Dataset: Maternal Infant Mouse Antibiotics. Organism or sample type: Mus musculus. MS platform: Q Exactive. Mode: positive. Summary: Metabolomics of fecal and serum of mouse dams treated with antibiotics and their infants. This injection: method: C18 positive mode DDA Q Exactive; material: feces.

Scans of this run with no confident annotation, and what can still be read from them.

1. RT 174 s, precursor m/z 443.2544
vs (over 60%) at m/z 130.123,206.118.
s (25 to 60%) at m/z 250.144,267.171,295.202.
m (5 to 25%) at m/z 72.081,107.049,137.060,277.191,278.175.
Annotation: Likely formula C25H34N2O5 ([M+H]+, ion C25H35N2O5+).
Candidates for C25H34N2O5 [M+H]+, with the chance of each: O=C(CCc1ccc(O)cc1)NCCCN(CCCCO)C(=O)CCc1ccc(O)cc1 (in silico) 0.18; not listed 0.82
Peak assignments: 295.202: C16H27N2O3+; 278.175: C16H24NO3+; 277.191: C16H25N2O2+; 267.171: C14H23N2O3+; 250.144: C14H20NO3+; 206.118: C12H16NO2+; 137.060: C8H9O2+; 130.123: C7H16NO+; 107.049: C7H7O+; 72.081: C4H10N+

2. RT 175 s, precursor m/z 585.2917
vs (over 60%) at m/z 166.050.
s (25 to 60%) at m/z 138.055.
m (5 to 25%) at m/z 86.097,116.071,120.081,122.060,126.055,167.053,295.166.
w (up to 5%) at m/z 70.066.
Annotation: Best ion formula, uncertain: C30H41N4O8+. This ion alone may not settle the call.
Peak assignments: 295.166: C15H23N2O4+; 166.050: C8H8NO3+; 138.055: C7H8NO2+; 126.055: C6H8NO2+; 122.060: C7H8NO+; 120.081: C8H10N+; 116.071: C5H10NO2+; 86.097: C5H12N+; 70.066: C4H8N+

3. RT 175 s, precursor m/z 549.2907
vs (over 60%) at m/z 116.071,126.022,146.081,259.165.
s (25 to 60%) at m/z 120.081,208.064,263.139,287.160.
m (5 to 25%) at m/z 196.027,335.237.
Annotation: Best ion formula, uncertain: C27H41N4O8+. A better scan would help confirm this.
Peak assignments: 335.237: C24H31O+; 287.160: C13H23N2O5+; 263.139: C14H19N2O3+; 259.165: C12H23N2O4+; 208.064: C13H8N2O+•; 146.081: C6H12NO3+; 120.081: C8H10N+; 116.071: C5H10NO2+

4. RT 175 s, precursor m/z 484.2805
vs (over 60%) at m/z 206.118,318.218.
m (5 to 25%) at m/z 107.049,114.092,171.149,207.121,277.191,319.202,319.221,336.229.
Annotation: Tentatively CC(=O)NCCCCN(CCCNC(=O)CCc1ccc(O)cc1)C(=O)CCc1ccc(O)cc1 (C27H37N3O5, [M+H]+).
Candidates for C27H37N3O5 [M+H]+, with the chance of each: CC(=O)NCCCCN(CCCNC(=O)CCc1ccc(O)cc1)C(=O)CCc1ccc(O)cc1 0.65; not listed 0.35
Peak assignments: 336.229: C18H30N3O3+; 319.202: C18H27N2O3+; 318.218: C18H28N3O2+; 277.191: C16H25N2O2+; 206.118: C12H16NO2+; 171.149: C9H19N2O+; 114.092: C6H12NO+; 107.049: C7H7O+

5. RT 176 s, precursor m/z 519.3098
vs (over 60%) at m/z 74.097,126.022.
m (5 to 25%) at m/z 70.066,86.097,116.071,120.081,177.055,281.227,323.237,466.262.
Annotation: Likely formula C25H43NO7S ([M+NH4]+, ion C25H47N2O7S+).
Candidates for C25H43NO7S [M+NH4]+, with the chance of each: CC(CC(=O)NCCS(=O)(=O)O)C1CCC2C3C(O)C(O)C4CC(O)CCC4(C)C3CCC12C (in silico) 0.12; CC(CC(=O)NCCS(=O)(=O)O)C1CCC2C3C(O)CC4CC(O)CCC4(C)C3CC(O)C12C 0.05; not listed 0.83
Peak assignments: 466.262: C25H40NO5S+ loss of 2 H2O + NH3; 281.227: C21H29+; 177.055: C10H9O3+; 126.022: C2H8NO3S+; 120.081: C8H10N+; 116.071: C5H10NO2+; 86.097: C5H12N+; 74.097: C4H12N+; 70.066: C4H8N+

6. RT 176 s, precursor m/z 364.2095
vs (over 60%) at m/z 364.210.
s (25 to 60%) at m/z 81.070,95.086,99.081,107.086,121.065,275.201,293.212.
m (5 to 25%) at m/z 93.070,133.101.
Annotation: Likely formula C18H31NO5 ([M+Na]+, ion C18H31NNaO5+). A better scan would help confirm this.
Peak assignments: 364.210: C18H31NNaO5+ precursor; 293.212: C18H29O3+ loss of H2NNaO2; 275.201: C18H27O2+ loss of H4NNaO3; 133.101: C10H13+; 121.065: C8H9O+; 107.086: C8H11+; 99.081: C6H11O+; 95.086: C7H11+; 93.070: C7H9+; 81.070: C6H9+

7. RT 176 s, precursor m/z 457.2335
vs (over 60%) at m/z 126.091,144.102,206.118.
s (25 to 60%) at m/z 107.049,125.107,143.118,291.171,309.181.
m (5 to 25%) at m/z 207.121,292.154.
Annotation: Best ion formula, uncertain: C25H33N2O6+.
Candidates for C25H32N2O6 [M+H]+, with the chance of each: O=C(O)CCCN(CCCNC(=O)CCc1ccc(O)cc1)C(=O)CCc1ccc(O)cc1 (in silico) 0.12; not listed 0.88
Peak assignments: 309.181: C16H25N2O4+; 292.154: C16H22NO4+; 291.171: C16H23N2O3+; 206.118: C12H16NO2+; 144.102: C7H14NO2+; 143.118: C7H15N2O+; 126.091: C7H12NO+; 125.107: C7H13N2+; 107.049: C7H7O+

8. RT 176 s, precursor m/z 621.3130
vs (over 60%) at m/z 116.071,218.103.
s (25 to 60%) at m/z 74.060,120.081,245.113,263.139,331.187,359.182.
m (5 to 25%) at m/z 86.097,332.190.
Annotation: Likely formula C30H44N4O10 ([M+H]+, ion C30H45N4O10+).
Peak assignments: 359.182: C16H27N2O7+; 331.187: C15H27N2O6+; 263.139: C14H19N2O3+; 245.113: C10H17N2O5+; 218.103: C9H16NO5+; 120.081: C8H10N+; 116.071: C5H10NO2+; 86.097: C5H12N+; 74.060: C3H8NO+

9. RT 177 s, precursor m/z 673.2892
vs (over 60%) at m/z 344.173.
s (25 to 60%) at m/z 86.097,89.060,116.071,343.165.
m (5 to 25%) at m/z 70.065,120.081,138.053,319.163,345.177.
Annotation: Small ions: 120.081 C8H10N+, 116.071 C5H10NO2+, 89.060 C4H9O2+, 86.097 C5H12N+, 70.065 C4H8N+. Commonly read as 120.081 (phenylalanine immonium), 89.060 (polyethylene glycol unit), 70.065 (proline immonium), though other structures fit.

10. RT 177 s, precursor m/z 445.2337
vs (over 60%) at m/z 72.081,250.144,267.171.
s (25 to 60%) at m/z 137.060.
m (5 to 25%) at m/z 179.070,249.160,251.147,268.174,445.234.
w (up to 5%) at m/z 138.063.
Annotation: Tentatively JBIR-94, COc1cc(CCC(=O)NCCCCNC(=O)CCc2ccc(O)c(OC)c2)ccc1O (C24H32N2O6, [M+H]+).
Candidates for C24H32N2O6 [M+H]+, with the chance of each: JBIR-94, COc1cc(CCC(=O)NCCCCNC(=O)CCc2ccc(O)c(OC)c2)ccc1O 0.70; not listed 0.30
Peak assignments: 445.234: C24H33N2O6+ precursor; 267.171: C14H23N2O3+; 250.144: C14H20NO3+; 249.160: C14H21N2O2+; 179.070: C10H11O3+; 137.060: C8H9O2+; 72.081: C4H10N+

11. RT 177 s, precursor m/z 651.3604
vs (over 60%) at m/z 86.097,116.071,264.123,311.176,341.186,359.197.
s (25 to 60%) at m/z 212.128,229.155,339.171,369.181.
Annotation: Best ion formula, uncertain: C32H51N4O10+.
Peak assignments: 369.181: C21H25N2O4+; 359.197: C20H27N2O4+; 341.186: C20H25N2O3+; 339.171: C20H23N2O3+; 311.176: C19H23N2O2+; 264.123: C14H18NO4+; 229.155: C11H21N2O3+; 212.128: C11H18NO3+; 116.071: C5H10NO2+; 86.097: C5H12N+

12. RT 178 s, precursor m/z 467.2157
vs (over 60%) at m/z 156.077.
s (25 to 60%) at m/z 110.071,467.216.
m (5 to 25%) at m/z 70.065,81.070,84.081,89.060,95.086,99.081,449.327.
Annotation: The ion is C24H32N2NaO6+. This ion alone may not settle the call.

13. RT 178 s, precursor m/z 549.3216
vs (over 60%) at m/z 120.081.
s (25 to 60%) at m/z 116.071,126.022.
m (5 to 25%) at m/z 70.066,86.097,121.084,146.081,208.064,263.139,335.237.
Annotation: Best ion formula, uncertain: C26H49N2O8S+. This ion alone may not settle the call.
Peak assignments: 263.139: C14H19N2O3+; 208.064: C7H14NO4S+; 146.081: C6H12NO3+; 126.022: C2H8NO3S+; 120.081: C8H10N+; 116.071: C5H10NO2+; 86.097: C5H12N+; 70.066: C4H8N+

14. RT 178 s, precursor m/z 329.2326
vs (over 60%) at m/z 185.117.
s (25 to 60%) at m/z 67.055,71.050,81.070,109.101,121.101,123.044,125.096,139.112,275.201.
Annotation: Neutral losses: 3 H2O to 275.201. Small ions: 139.112 C9H15O+, 125.096 C8H13O+, 123.044 C7H7O2+, 109.101 C8H13+, 81.070 C6H9+, 71.050 C4H7O+, 67.055 C5H7+.

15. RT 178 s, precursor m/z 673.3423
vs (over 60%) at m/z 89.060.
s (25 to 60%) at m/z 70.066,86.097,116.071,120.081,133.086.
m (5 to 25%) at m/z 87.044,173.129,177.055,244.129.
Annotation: Best ion formula, uncertain: C32H50N4NaO10+.
Peak assignments: 244.129: C10H18N3O4+; 177.055: C10H9O3+; 173.129: C8H17N2O2+; 133.086: C6H13O3+; 120.081: C8H10N+; 116.071: C5H10NO2+; 89.060: C4H9O2+; 87.044: C4H7O2+; 86.097: C5H12N+; 70.066: C4H8N+

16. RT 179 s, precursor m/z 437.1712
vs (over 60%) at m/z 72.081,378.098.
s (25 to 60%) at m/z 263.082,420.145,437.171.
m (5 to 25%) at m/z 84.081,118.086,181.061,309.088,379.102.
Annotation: Neutral losses: NH3 to 420.145, C3H9N to 378.098. Tentative formulas, best first: C24H25N2O6+ 0.85; C16H29N4O8S+ 0.10. If C24H25N2O6+: fragments: 420.145 C24H22NO6+, 378.098 C21H16NO6+, 309.088 C17H13N2O4+, 263.082 C16H11N2O2+, 181.061 C8H9N2O3+, 118.086 C5H12NO2+, 84.081 C5H10N+, 72.081 C4H10N+.

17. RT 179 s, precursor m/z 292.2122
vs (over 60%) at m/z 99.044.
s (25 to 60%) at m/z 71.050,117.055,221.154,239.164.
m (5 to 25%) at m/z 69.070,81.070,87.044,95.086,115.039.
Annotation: A weak lead: FA 14:1;O3, C14H26O5, [M+NH4]+.
Peak assignments: 239.164: C14H23O3+ loss of 2 H2O + NH3; 221.154: C14H21O2+ loss of H9NO3; 117.055: C5H9O3+; 115.039: C5H7O3+; 99.044: C5H7O2+; 95.086: C7H11+; 87.044: C4H7O2+; 81.070: C6H9+; 71.050: C4H7O+; 69.070: C5H9+

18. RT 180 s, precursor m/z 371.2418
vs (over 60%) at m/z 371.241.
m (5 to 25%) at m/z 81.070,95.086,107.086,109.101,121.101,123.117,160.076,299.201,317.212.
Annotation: Small ions: 123.117 C9H15+, 109.101 C8H13+, 107.086 C8H11+, 95.086 C7H11+, 81.070 C6H9+.

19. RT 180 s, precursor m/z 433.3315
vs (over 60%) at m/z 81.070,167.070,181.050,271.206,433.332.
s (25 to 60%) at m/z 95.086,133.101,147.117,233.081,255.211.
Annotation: Small ions: 167.070 C9H11O3+, 147.117 C11H15+, 133.101 C10H13+, 95.086 C7H11+, 81.070 C6H9+.

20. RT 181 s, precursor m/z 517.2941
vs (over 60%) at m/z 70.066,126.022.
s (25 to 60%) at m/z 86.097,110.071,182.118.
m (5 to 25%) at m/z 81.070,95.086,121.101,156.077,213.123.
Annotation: Small ions: 156.077 C6H10N3O2+, 110.071 C5H8N3+, 95.086 C7H11+, 86.097 C5H12N+, 81.070 C6H9+, 70.066 C4H8N+. Commonly read as 110.071 (histidine immonium), 86.097 (leucine or isoleucine immonium), 70.066 (proline immonium), though other structures fit. Tentative formulas, best first: C27H42N4O4P+ 0.44.

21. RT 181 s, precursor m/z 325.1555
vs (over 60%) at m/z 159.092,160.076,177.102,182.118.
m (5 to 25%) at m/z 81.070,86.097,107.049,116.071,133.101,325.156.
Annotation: Tentatively O=C(CCc1ccc(O)cc1)NCCc1c[nH]c2ccc(O)cc12 (C19H20N2O3, [M+H]+). Class: Indoles and derivatives.
Candidates for C19H20N2O3 [M+H]+, with the chance of each: O=C(CCc1ccc(O)cc1)NCCc1c[nH]c2ccc(O)cc12 0.56; not listed 0.44
Peak assignments: 325.156: C19H21N2O3+ precursor; 182.118: C10H16NO2+; 177.102: C10H13N2O+; 160.076: C10H10NO+; 159.092: C10H11N2+; 133.101: C10H13+; 116.071: C5H10NO2+; 107.049: C7H7O+; 86.097: C5H12N+; 81.070: C6H9+

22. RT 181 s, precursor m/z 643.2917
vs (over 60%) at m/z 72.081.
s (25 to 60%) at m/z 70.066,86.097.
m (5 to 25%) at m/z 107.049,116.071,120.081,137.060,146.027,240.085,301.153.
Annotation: Small ions: 137.060 C8H9O2+, 120.081 C8H10N+, 116.071 C5H10NO2+, 107.049 C7H7O+, 86.097 C5H12N+, 72.081 C4H10N+, 70.066 C4H8N+. Commonly read as 120.081 (phenylalanine immonium), 86.097 (leucine or isoleucine immonium), 70.066 (proline immonium), though other structures fit.

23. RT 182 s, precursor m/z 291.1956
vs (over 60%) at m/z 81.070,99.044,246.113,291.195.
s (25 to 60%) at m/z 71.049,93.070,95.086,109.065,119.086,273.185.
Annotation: The ion is C18H27O3+.
Peak assignments: 291.195: C18H27O3+ precursor; 273.185: C18H25O2+ loss of H2O; 119.086: C9H11+; 109.065: C7H9O+; 99.044: C5H7O2+; 95.086: C7H11+; 93.070: C7H9+; 81.070: C6H9+; 71.049: C4H7O+

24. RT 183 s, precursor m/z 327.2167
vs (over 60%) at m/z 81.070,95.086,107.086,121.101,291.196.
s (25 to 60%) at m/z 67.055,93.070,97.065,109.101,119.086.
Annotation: Neutral losses: 2 H2O to 291.196. Small ions: 119.086 C9H11+, 109.101 C8H13+, 107.086 C8H11+, 97.065 C6H9O+, 95.086 C7H11+, 93.070 C7H9+, 81.070 C6H9+, 67.055 C5H7+.

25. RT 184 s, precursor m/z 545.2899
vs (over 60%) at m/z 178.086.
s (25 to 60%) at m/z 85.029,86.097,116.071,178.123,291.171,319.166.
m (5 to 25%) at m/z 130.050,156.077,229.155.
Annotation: Small ions: 156.077 C6H10N3O2+, 130.050 C5H8NO3+, 116.071 C5H10NO2+, 86.097 C5H12N+, 85.029 C4H5O2+. Commonly read as 86.097 (leucine or isoleucine immonium), though other structures fit.

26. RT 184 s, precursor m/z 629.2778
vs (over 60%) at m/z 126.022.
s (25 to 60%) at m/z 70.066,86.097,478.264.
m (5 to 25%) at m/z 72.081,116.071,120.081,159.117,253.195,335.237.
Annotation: Likely formula C26H45NO11S2 ([M+NH4]+, ion C26H49N2O11S2+). Class: Steroids and steroid derivatives.
Peak assignments: 253.195: C19H25+; 159.117: C12H15+; 126.022: C2H8NO3S+; 120.081: C8H10N+; 116.071: C5H10NO2+; 86.097: C5H12N+; 72.081: C4H10N+; 70.066: C4H8N+

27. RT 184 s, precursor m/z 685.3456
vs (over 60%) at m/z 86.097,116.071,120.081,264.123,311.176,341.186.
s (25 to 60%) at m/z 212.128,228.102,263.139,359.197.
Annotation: Best ion formula, uncertain: C35H49N4O10+.
Peak assignments: 359.197: C20H27N2O4+; 341.186: C20H25N2O3+; 311.176: C19H23N2O2+; 264.123: C14H18NO4+; 263.139: C14H19N2O3+; 228.102: C14H14NO2+; 212.128: C11H18NO3+; 120.081: C8H10N+; 116.071: C5H10NO2+; 86.097: C5H12N+

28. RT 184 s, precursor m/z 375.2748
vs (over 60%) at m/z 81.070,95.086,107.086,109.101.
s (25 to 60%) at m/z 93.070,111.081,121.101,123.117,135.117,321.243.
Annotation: Neutral losses: 3 H2O to 321.243. Small ions: 135.117 C10H15+, 123.117 C9H15+, 111.081 C7H11O+, 109.101 C8H13+, 107.086 C8H11+, 95.086 C7H11+, 93.070 C7H9+, 81.070 C6H9+.

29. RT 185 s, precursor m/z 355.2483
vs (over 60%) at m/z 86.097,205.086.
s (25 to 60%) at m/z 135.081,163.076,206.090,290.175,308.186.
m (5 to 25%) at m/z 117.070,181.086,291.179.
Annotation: Small ions: 135.081 C9H11O+, 117.070 C9H9+, 86.097 C5H12N+. Commonly read as 86.097 (leucine or isoleucine immonium), though other structures fit.

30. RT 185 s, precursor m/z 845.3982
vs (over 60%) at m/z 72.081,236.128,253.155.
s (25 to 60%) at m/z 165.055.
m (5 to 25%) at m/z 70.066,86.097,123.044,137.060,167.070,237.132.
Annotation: Small ions: 167.070 C9H11O3+, 137.060 C8H9O2+, 123.044 C7H7O2+, 86.097 C5H12N+, 72.081 C4H10N+, 70.066 C4H8N+.

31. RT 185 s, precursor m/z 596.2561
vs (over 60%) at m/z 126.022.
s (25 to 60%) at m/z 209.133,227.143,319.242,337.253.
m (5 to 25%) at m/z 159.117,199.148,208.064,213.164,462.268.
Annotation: Tentatively 3-Sulfocholyltaurine, CC(CCC(=O)NCCS(=O)(=O)O)C1CCC2C3C(O)CC4CC(OS(=O)(=O)O)CCC4(C)C3CC(O)C12C or a related isomer (C26H45NO10S2, [M+H]+). Class: Steroids and steroid derivatives.
Candidates for C26H45NO10S2 [M+H]+, with the chance of each: CC(CCC(=O)NCCS(=O)(=O)O)C1CCC2C3C(OS(=O)(=O)O)CC4CC(O)CCC4(C)C3CC(O)C12C 0.10; 3-Sulfocholyltaurine, CC(CCC(=O)NCCS(=O)(=O)O)C1CCC2C3C(O)CC4CC(OS(=O)(=O)O)CCC4(C)C3CC(O)C12C 0.07; not listed 0.83
Peak assignments: 337.253: C24H33O+; 319.242: C24H31+; 227.143: C16H19O+; 213.164: C16H21+; 209.133: C16H17+; 208.064: C7H14NO4S+; 199.148: C15H19+; 159.117: C12H15+; 126.022: C2H8NO3S+

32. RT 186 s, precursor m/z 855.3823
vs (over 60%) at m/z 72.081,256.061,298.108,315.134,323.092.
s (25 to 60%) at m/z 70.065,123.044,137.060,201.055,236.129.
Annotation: Small ions: 137.060 C8H9O2+, 123.044 C7H7O2+, 72.081 C4H10N+, 70.065 C4H8N+. Commonly read as 70.065 (proline immonium), though other structures fit.

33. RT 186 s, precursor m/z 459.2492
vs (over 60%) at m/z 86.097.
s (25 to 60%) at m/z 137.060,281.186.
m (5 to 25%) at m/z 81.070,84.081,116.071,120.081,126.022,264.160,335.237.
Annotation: Likely formula C25H34N2O6 ([M+H]+, ion C25H35N2O6+).
Candidates for C25H34N2O6 [M+H]+, with the chance of each: COc1cc(CCC(=O)NCCCCCNC(=O)CCc2ccc(O)c(OC)c2)ccc1O (in silico) 0.15; not listed 0.85
Peak assignments: 335.237: C24H31O+; 281.186: C15H25N2O3+; 264.160: C15H22NO3+; 137.060: C8H9O2+; 120.081: C8H10N+; 116.071: C5H10NO2+; 86.097: C5H12N+; 84.081: C5H10N+; 81.070: C6H9+

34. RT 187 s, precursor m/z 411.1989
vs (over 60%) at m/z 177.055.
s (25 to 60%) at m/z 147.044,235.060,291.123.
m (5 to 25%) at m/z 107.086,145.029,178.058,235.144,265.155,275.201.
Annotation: Likely formula C19H32O8 ([M+Na]+, ion C19H32NaO8+). This ion alone may not settle the call.
Peak assignments: 291.123: C16H19O5+; 275.201: C18H27O2+; 177.055: C10H9O3+; 147.044: C9H7O2+; 145.029: C9H5O2+; 107.086: C8H11+
